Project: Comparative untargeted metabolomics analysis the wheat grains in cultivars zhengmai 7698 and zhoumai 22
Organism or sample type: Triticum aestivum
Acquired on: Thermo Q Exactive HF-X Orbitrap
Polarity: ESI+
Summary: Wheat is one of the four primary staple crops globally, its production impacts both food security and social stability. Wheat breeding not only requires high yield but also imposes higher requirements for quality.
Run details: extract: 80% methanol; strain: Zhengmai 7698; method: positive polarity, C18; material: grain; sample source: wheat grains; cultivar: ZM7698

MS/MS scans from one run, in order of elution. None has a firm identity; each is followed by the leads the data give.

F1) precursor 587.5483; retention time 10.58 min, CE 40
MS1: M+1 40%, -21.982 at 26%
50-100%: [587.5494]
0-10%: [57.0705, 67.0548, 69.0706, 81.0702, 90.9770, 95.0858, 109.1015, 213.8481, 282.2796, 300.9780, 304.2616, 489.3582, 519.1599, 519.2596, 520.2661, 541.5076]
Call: Best ion formula, uncertain: C36H72N2NaO2+. Another ion of the same compound would help confirm this.

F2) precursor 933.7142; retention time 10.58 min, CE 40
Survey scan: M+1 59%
50-100%: [933.7147 [precursor]]
0-10%: [67.0550 [C5H7+], 69.0704 [C5H9+], 79.0547 [C6H7+], 79.8784, 81.0704 [C6H9+], 91.0545 [C7H7+], 93.0703 [C7H9+], 95.0861 [C7H11+], 105.0700 [C8H9+], 107.0854 [C8H11+], 109.1014 [C8H13+], 119.0859 [C9H11+], 121.1013 [C9H13+], 131.0858 [C10H11+], 133.1017 [C10H13+], 283.0110, 300.9483, 335.2210, 337.2355 [C18H34NaO4+], 444.6843, 594.7031, 637.4803 [C39H66NaO5+], 653.4803 [C41H65O6+]]
Call: Best ion formula, uncertain: C57H98NaO8+.

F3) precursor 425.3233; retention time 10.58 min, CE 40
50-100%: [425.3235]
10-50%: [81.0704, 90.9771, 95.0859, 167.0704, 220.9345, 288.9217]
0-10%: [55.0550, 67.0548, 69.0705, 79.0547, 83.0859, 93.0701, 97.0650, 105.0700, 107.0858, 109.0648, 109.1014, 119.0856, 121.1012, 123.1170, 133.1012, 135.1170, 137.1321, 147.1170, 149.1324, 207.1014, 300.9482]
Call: Small ions: 149.1324 C11H17+, 147.1170 C11H15+, 137.1321 C10H17+, 135.1170 C10H15+, 133.1012 C10H13+, 123.1170 C9H15+, 121.1012 C9H13+, 119.0856 C9H11+, 109.1014 C8H13+, 107.0858 C8H11+, 105.0700 C8H9+, 97.0650 C6H9O+, 95.0859 C7H11+, 93.0701 C7H9+, 83.0859 C6H11+, 81.0704 C6H9+, 79.0547 C6H7+, 69.0705 C5H9+, 67.0548 C5H7+, 55.0550 C4H7+. The spectrum may be mixed.

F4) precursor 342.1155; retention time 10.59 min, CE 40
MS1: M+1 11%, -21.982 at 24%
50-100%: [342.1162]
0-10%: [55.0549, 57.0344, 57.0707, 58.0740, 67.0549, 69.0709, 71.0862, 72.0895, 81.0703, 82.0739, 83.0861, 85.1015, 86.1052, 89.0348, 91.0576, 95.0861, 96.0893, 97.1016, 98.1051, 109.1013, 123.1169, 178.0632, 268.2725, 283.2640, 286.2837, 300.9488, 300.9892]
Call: Tentative formulas, best first: C13H21NNaO8+ (63% of fragment height); C19H20NO3S+ (63% of fragment height). Small ions: 123.1169 C9H15+, 109.1013 C8H13+, 97.1016 C7H13+, 95.0861 C7H11+, 85.1015 C6H13+, 83.0861 C6H11+, 81.0703 C6H9+, 71.0862 C5H11+, 67.0549 C5H7+, 57.0707 C4H9+, 57.0344 C3H5O+, 55.0549 C4H7+.

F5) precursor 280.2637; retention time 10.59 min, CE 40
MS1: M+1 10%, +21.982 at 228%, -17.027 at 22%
50-100%: [280.2635 [precursor]]
10-50%: [55.0550 [C4H7+], 67.0550 [C5H7+], 69.0706 [C5H9+], 81.0704 [C6H9+], 83.0861 [C6H11+], 95.0860 [C7H11+], 97.1017 [C7H13+], 109.1017 [C8H13+], 245.2263 [C18H29+ (H2O + NH3 lost)], 263.2372 [C18H31O+ (NH3 lost)]]
0-10%: [57.0706 [C4H9+], 79.0548 [C6H7+], 93.0702 [C7H9+], 98.0601 [C5H8NO+], 100.0758 [C5H10NO+], 105.0699 [C8H9+], 107.0857 [C8H11+], 121.1011 [C9H13+], 123.1170 [C9H15+], 135.1167 [C10H15+], 147.1167 [C11H15+], 149.0232, 149.1328 [C11H17+], 150.0266, 163.1485 [C12H19+], 202.0492, 220.0606]
Call: Ion formula C18H34NO+; adduct and structure open.

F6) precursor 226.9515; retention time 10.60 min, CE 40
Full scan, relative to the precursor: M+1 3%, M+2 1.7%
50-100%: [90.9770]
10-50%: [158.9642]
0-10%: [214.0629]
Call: Reads as inorganic or metal-containing ion.

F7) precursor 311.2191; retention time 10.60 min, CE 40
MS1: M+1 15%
50-100%: [311.2191 [precursor]]
10-50%: [69.0706 [C5H9+], 83.0861 [C6H11+], 294.2873]
0-10%: [55.0550 [C4H7+], 57.0707 [C4H9+], 67.0550 [C5H7+], 70.0738, 71.0863 [C5H11+], 81.0705 [C6H9+], 84.0894, 93.0703 [C7H9+], 95.0862 [C7H11+], 97.0650 [C6H9O+], 97.1017 [C7H13+], 98.1051, 100.0760, 107.0856 [C8H11+], 109.1016 [C8H13+], 111.0806 [C7H11O+], 111.1171 [C8H15+], 121.1013 [C9H13+], 135.1164 [C10H15+], 136.1204, 215.0290, 215.0553, 276.2762, 300.9544]
Call: Best ion formula, uncertain: C16H32NaO4+.

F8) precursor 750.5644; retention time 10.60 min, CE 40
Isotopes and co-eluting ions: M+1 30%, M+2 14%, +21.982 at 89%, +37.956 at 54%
50-100%: [184.0734 [C5H15NO4P+]]
10-50%: [86.0969 [C5H12N+], 124.9998 [C2H6O4P+], 146.9816]
0-10%: [60.0814, 213.9427, 626.5195, 750.5703 [precursor]]
Call: Ion formula C40H81NO9P+; adduct and structure open.

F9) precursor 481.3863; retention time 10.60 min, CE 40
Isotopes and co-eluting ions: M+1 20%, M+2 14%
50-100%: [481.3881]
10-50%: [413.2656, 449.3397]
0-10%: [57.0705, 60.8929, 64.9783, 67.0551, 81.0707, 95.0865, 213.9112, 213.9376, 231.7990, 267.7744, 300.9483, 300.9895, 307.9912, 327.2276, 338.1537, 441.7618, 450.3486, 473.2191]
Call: Small ions: 95.0865 C7H11+, 81.0707 C6H9+, 67.0551 C5H7+, 57.0705 C4H9+.

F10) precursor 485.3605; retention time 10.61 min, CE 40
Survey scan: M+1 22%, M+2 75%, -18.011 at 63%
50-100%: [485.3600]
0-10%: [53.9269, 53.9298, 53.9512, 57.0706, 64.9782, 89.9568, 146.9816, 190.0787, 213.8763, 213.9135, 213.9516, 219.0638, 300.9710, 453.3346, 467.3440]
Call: Neutral losses: CH4O to 453.3346. Small ions: 57.0706 C4H9+.

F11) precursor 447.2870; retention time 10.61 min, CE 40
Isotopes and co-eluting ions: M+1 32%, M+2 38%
50-100%: [447.2856 [precursor]]
0-10%: [73.0474, 188.0444 [C9H9NaO3+•], 189.0523 [C9H10NaO3+], 243.0994 [C13H16NaO3+], 300.9404, 300.9814, 361.0248]
Call: Best ion formula, uncertain: C28H40NaO3+.

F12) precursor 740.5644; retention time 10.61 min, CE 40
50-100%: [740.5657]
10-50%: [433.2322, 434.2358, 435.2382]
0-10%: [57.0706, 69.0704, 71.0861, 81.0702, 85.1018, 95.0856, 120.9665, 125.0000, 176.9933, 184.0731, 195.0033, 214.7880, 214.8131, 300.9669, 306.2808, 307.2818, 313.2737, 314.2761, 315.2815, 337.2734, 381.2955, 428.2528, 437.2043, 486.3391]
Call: Small ions: 95.0856 C7H11+, 85.1018 C6H13+, 81.0702 C6H9+, 71.0861 C5H11+, 57.0706 C4H9+. The spectrum may be mixed.

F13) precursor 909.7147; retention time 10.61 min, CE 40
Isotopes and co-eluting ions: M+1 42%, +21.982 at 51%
50-100%: [909.7157 [precursor]]
0-10%: [67.0550 [C5H7+], 69.0705 [C5H9+], 71.0863 [C5H11+], 72.9852, 79.0548 [C6H7+], 81.0705 [C6H9+], 83.0861 [C6H11+], 91.0546 [C7H7+], 93.0703 [C7H9+], 95.0861 [C7H11+], 101.0747, 101.0823, 107.0858 [C8H11+], 109.1013 [C8H13+], 300.9759, 309.0637, 335.2180, 472.5086, 613.4861 [C39H65O5+], 629.4758 [C37H66NaO6+], 637.4773, 710.6628]
Call: Best ion formula, uncertain: C55H98NaO8+.

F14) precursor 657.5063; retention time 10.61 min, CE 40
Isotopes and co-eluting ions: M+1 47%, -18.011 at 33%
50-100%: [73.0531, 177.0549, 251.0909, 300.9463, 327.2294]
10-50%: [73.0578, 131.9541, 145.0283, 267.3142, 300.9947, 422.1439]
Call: Ion formula C39H70NaO6+; adduct and structure open. A better scan would help confirm this.

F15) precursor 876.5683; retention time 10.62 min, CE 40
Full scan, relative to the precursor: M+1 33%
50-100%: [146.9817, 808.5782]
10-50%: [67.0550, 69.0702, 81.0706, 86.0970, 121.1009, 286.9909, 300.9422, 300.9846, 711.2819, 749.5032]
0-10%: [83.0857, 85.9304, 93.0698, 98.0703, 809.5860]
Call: Small ions: 121.1009 C9H13+, 93.0698 C7H9+, 86.0970 C5H12N+, 83.0857 C6H11+, 81.0706 C6H9+, 69.0702 C5H9+, 67.0550 C5H7+. Often a marker: 86.0970 (leucine or isoleucine immonium); isomers are possible.

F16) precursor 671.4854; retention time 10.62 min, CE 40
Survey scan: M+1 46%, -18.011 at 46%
50-100%: [671.4845 [precursor]]
0-10%: [62.9823, 67.0546 [C5H7+], 79.0546 [C6H7+], 81.0705 [C6H9+], 93.0700 [C7H9+], 95.0860 [C7H11+], 104.1073, 107.0851 [C8H11+], 133.1221 [C7H17O2+], 178.1278, 300.9277, 300.9624, 309.7697, 319.2246 [C18H32NaO3+], 335.1822 [C17H28NaO5+], 375.2502 [C21H36NaO4+], 426.2980]
Call: Best ion formula, uncertain: C39H68NaO7+.

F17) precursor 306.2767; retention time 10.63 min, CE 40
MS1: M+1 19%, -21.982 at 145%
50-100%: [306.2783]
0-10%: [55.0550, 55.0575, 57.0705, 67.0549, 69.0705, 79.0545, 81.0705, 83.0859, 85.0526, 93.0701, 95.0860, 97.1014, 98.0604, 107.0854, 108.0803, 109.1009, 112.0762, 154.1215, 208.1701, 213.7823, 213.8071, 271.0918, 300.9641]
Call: Small ions: 98.0604 C5H8NO+, 97.1014 C7H13+, 95.0860 C7H11+, 93.0701 C7H9+, 83.0859 C6H11+, 81.0705 C6H9+, 79.0545 C6H7+, 69.0705 C5H9+, 67.0549 C5H7+, 57.0705 C4H9+, 55.0550 C4H7+.

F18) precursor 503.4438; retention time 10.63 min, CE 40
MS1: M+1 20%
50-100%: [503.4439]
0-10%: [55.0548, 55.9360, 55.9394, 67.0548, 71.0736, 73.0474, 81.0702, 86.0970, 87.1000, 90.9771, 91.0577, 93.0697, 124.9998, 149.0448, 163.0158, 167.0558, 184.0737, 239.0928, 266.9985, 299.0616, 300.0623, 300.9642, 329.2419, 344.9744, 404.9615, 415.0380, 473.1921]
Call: Reads as siloxane background ion. A better scan would help confirm this.

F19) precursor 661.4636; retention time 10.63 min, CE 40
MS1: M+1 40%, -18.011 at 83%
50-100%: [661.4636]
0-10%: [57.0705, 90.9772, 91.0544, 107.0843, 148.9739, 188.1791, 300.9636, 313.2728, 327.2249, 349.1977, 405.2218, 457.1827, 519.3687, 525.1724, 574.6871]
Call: Ion formula C37H66NaO8+; adduct and structure open. A better scan would help confirm this.
